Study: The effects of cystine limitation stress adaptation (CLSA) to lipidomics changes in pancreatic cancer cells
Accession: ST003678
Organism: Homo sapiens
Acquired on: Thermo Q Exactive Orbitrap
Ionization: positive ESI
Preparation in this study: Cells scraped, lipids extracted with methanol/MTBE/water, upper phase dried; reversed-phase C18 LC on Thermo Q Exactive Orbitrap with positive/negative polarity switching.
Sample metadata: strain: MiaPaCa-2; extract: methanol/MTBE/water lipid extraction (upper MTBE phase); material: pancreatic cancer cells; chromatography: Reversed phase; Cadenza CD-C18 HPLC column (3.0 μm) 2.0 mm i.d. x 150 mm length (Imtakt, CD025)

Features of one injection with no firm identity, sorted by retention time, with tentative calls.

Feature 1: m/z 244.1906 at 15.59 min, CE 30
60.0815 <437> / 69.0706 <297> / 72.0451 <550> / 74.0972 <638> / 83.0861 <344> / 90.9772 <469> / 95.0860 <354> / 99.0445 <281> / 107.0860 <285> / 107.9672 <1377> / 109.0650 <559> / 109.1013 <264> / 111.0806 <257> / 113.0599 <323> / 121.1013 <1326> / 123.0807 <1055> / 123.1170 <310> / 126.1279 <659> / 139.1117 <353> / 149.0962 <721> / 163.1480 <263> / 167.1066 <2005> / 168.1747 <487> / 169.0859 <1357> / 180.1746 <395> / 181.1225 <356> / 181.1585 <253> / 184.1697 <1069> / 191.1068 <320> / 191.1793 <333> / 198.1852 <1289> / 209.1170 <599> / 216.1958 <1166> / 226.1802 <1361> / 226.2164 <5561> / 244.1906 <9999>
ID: Best ion formula, uncertain: C13H26NO3+. The spectrum may be mixed.
Peak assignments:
60.0815: C3H10N+
69.0706: C5H9+
72.0451: C3H6NO+
74.0972: C4H12N+
83.0861: C6H11+
95.0860: C7H11+
99.0445: C5H7O2+
107.0860: C8H11+
109.0650: C7H9O+
109.1013: C8H13+
111.0806: C7H11O+
113.0599: C6H9O2+
121.1013: C9H13+
123.0807: C8H11O+
123.1170: C9H15+
126.1279: C8H16N+
139.1117: C9H15O+
149.0962: C10H13O+ (C3H13NO2 lost)
163.1480: C12H19+ (CH7NO3 lost)
167.1066: C10H15O2+ (C3H11NO lost)
168.1747: C11H22N+ (C2H4O3 lost)
180.1746: C12H22N+ (CH2O2 + H2O lost)
181.1225: C11H17O2+ (C2H9NO lost)
181.1585: C12H21O+ (CH5NO2 lost)
184.1697: C11H22NO+ (C2H4O2 lost)
198.1852: C12H24NO+ (CH2O2 lost)
216.1958: C12H26NO2+ (CO lost)
226.1802: C13H24NO2+ (H2O lost)
244.1906: C13H26NO3+ (precursor)

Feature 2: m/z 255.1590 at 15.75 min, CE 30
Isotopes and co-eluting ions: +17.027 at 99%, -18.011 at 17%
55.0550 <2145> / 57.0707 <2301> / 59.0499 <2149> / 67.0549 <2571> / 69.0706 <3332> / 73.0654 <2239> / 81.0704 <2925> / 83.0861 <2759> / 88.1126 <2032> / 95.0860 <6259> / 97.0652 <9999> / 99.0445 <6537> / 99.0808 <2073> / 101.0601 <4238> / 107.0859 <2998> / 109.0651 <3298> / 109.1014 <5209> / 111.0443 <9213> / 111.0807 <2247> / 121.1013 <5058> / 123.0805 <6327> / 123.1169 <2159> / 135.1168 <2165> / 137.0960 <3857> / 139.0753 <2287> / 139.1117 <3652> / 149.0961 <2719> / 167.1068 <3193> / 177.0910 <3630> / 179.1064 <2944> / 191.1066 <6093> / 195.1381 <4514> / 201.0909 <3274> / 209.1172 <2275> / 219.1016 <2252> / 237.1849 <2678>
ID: Likely formula C14H22O4 ([M+H]+, ion C14H23O4+).
Peak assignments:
55.0550: C4H7+
57.0707: C4H9+
59.0499: C3H7O+
67.0549: C5H7+
69.0706: C5H9+
73.0654: C4H9O+
81.0704: C6H9+
83.0861: C6H11+
95.0860: C7H11+
97.0652: C6H9O+
99.0445: C5H7O2+
99.0808: C6H11O+
101.0601: C5H9O2+
107.0859: C8H11+
109.0651: C7H9O+
109.1014: C8H13+
111.0443: C6H7O2+
111.0807: C7H11O+
121.1013: C9H13+
123.0805: C8H11O+
123.1169: C9H15+
135.1168: C10H15+
137.0960: C9H13O+
139.0753: C8H11O2+
139.1117: C9H15O+
149.0961: C10H13O+
167.1068: C10H15O2+ (C4H8O2 lost)
177.0910: C11H13O2+ (C3H10O2 lost)
179.1064: C11H15O2+ (C3H8O2 lost)
191.1066: C12H15O2+ (C2H8O2 lost)
195.1381: C12H19O2+ (C2H4O2 lost)
209.1172: C12H17O3+ (C2H6O lost)

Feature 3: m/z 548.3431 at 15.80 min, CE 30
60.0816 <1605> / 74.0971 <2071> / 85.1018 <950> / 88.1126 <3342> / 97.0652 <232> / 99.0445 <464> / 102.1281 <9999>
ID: Ranked ion formulas (unconfirmed): C27H50NO10+ 0.89. Assuming C27H50NO10+: peaks explained: 99.0445 C5H7O2+, 85.1018 C6H13+. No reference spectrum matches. The spectrum may be mixed.

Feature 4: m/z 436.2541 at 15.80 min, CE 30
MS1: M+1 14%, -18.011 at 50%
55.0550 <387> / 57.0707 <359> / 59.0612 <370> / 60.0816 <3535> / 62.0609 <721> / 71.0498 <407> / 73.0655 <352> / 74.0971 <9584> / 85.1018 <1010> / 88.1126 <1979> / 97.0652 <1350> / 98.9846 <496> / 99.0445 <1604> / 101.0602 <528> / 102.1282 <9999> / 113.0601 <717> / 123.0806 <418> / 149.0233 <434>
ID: Best ion formula, uncertain: C20H38NO9+. The call may need more than this one scan.
Peak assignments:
71.0498: C4H7O+
85.1018: C6H13+
97.0652: C6H9O+
99.0445: C5H7O2+
101.0602: C5H9O2+
113.0601: C6H9O2+
123.0806: C8H11O+
149.0233: C8H5O3+

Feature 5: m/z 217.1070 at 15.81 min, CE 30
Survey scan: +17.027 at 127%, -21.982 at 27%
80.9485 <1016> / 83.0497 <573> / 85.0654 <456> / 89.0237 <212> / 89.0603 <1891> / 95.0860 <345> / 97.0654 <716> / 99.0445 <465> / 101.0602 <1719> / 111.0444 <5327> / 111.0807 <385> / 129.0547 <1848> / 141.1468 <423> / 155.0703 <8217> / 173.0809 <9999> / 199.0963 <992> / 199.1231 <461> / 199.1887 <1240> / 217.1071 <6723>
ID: Tentatively Lactone G (AA-DEG), O=C1CCCCC(=O)OCCOCCO1 or a related isomer (C10H16O5, [M+H]+).
Ranked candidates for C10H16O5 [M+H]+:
Lactone G (AA-DEG), O=C1CCCCC(=O)OCCOCCO1 (30%)
something else (70%)
Peak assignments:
83.0497: C5H7O+
85.0654: C5H9O+
89.0603: C4H9O2+
97.0654: C6H9O+
99.0445: C5H7O2+
101.0602: C5H9O2+
111.0444: C6H7O2+
129.0547: C6H9O3+ (C4H8O2 lost)
155.0703: C8H11O3+ (C2H6O2 lost)
173.0809: C8H13O4+ (C2H4O lost)
199.0963: C10H15O4+ (H2O lost)
217.1071: C10H17O5+ (precursor)

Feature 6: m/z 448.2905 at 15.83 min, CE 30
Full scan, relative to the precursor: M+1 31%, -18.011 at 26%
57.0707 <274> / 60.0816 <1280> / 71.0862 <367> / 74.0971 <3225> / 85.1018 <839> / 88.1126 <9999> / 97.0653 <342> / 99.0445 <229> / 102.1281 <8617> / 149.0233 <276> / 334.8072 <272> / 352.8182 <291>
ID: By mass alone: 102.1281 C6H16N+, 88.1126 C5H14N+, 85.1018 C6H13+, 74.0971 C4H12N+, 60.0816 C3H10N+. Ranked ion formulas (unconfirmed): C22H42NO8+ 0.83. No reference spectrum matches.

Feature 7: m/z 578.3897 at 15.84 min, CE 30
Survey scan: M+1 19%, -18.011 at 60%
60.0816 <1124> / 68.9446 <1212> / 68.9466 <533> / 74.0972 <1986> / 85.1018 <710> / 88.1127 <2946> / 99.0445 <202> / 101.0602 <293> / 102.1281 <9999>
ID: By mass alone: 102.1281 C6H16N+, 88.1127 C5H14N+, 85.1018 C6H13+, 74.0972 C4H12N+, 60.0816 C3H10N+. Ranked ion formulas (unconfirmed): C29H56NO10+ 0.58. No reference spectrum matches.

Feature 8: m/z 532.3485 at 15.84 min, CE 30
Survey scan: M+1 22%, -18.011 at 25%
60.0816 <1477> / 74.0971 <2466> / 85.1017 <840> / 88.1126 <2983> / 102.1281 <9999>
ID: By mass alone: 102.1281 C6H16N+, 88.1126 C5H14N+, 85.1017 C6H13+, 74.0971 C4H12N+, 60.0816 C3H10N+. Ranked ion formulas (unconfirmed): C27H50NO9+ 0.88. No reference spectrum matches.

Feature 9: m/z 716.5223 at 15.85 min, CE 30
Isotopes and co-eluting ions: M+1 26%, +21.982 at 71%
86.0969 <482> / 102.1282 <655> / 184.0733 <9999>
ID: Likely formula C39H74NO8P ([M+H]+, ion C39H75NO8P+).
Peak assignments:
86.0969: C5H12N+
102.1282: C6H16N+
184.0733: C5H15NO4P+

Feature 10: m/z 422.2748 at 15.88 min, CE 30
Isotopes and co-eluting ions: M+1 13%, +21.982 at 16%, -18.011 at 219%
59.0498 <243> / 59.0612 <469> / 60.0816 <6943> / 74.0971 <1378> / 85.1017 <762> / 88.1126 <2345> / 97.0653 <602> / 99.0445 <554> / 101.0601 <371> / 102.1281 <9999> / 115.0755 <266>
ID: Ranked ion formulas (unconfirmed): C20H40NO8+ 0.88. Assuming C20H40NO8+: assigned ions: 99.0445 C5H7O2+, 97.0653 C6H9O+, 85.1017 C6H13+. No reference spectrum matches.

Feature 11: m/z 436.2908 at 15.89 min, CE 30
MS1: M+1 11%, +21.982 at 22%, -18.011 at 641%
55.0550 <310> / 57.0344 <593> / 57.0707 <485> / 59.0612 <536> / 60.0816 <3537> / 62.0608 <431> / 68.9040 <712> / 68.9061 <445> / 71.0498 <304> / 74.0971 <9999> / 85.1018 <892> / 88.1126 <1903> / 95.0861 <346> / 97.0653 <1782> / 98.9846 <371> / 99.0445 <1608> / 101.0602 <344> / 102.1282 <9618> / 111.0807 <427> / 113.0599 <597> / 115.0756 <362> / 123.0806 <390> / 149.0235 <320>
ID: Ranked ion formulas (unconfirmed): C21H42NO8+ 0.85. Assuming C21H42NO8+: fragments: 113.0599 C6H9O2+, 111.0807 C7H11O+, 99.0445 C5H7O2+, 97.0653 C6H9O+, 85.1018 C6H13+, 57.0707 C4H9+, 57.0344 C3H5O+. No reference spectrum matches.

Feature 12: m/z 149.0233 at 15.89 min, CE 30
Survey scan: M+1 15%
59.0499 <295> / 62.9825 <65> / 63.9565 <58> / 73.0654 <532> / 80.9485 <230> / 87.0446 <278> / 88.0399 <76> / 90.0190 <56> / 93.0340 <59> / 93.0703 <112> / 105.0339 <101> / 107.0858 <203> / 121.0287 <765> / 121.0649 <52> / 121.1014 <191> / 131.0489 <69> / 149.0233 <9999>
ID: Ion formula C8H5O3+; adduct and structure open.

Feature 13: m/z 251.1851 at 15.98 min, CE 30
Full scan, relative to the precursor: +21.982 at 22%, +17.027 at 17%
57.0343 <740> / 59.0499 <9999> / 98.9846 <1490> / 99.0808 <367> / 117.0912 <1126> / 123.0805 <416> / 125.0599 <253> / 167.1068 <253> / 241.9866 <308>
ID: Tentatively Tetrapropylene glycol, CC(O)COC(C)COC(C)COC(C)CO or a related isomer (C12H26O5, [M+H]+). Class: Organooxygen compounds.
Ranked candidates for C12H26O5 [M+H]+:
Tetrapropylene glycol, CC(O)COC(C)COC(C)COC(C)CO (32%)
CC(O)COCC(C)OC(C)COCC(C)O (7%)
1-[2-[2-(2-hydroxypropoxy)propoxy]propoxy]propan-2-ol, CC(O)COCC(C)OCC(C)OCC(C)O (6%)
3-[3-[3-(3-hydroxypropoxy)propoxy]propoxy]propan-1-ol, OCCCOCCCOCCCOCCCO (4%)
something else (51%)
Peak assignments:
57.0343: C3H5O+
59.0499: C3H7O+
117.0912: C6H13O2+
123.0805: C8H11O+

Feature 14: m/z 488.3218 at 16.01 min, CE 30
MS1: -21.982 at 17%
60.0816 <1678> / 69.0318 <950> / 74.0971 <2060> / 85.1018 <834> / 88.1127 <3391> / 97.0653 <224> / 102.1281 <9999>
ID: By mass alone: 102.1281 C6H16N+, 88.1127 C5H14N+, 85.1018 C6H13+, 74.0971 C4H12N+, 60.0816 C3H10N+. Ranked ion formulas (unconfirmed): C25H46NO8+ 0.80. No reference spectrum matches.

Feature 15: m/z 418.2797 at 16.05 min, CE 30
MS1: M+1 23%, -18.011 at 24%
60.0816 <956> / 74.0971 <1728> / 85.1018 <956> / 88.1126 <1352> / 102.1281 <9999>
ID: Best ion formula, uncertain: C21H40NO7+. The call may need more than this one scan.
Peak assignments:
85.1018: C6H13+

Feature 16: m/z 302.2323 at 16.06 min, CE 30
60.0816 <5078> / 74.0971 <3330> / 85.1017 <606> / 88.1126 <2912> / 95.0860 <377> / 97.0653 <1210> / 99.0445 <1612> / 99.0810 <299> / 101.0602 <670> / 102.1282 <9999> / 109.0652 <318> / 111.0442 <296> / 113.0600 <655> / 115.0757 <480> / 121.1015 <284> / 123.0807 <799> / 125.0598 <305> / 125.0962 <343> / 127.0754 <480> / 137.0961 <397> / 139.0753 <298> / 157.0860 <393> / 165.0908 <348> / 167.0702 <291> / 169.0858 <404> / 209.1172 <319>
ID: Best ion formula, uncertain: C16H32NO4+. The spectrum may be mixed.
Peak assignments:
85.1017: C6H13+
97.0653: C6H9O+
99.0445: C5H7O2+
101.0602: C5H9O2+
113.0600: C6H9O2+
115.0757: C6H11O2+
123.0807: C8H11O+
127.0754: C7H11O2+
